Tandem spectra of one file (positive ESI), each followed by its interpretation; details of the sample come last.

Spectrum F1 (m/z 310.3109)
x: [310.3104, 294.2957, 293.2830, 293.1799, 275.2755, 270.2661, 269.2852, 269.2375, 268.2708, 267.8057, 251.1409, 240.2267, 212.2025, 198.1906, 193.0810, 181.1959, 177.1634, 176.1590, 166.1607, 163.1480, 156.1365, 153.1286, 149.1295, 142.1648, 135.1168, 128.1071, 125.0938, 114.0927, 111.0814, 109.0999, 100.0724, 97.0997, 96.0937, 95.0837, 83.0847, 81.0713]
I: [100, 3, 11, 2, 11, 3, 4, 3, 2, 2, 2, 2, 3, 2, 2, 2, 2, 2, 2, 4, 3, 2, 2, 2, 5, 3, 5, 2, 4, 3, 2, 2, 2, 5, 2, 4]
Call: Composition C20H40NO+; not identified further. Elutes at 11.0 min.

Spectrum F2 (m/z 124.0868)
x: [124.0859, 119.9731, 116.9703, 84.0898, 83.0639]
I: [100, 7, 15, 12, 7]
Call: Best ion formula, uncertain: C6H10N3+. This scan alone may not settle the call. Elutes at 11.0 min.

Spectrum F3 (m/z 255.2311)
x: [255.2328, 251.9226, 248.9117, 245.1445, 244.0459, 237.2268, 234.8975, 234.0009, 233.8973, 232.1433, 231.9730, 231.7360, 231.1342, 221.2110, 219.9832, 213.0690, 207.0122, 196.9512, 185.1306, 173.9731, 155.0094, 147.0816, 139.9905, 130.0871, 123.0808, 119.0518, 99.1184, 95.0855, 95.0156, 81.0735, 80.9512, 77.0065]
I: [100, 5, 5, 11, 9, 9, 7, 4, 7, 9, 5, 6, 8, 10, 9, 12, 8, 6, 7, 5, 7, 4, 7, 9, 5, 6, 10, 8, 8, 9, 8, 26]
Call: Best ion formula, uncertain: C16H31O2+. This scan alone may not settle the call. Elutes at 11.1 min.

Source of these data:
Mass spectrometer: maXis
Study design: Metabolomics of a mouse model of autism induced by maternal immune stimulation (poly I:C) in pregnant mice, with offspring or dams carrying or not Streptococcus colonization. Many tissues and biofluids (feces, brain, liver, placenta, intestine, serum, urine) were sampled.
Run type: blank
Project: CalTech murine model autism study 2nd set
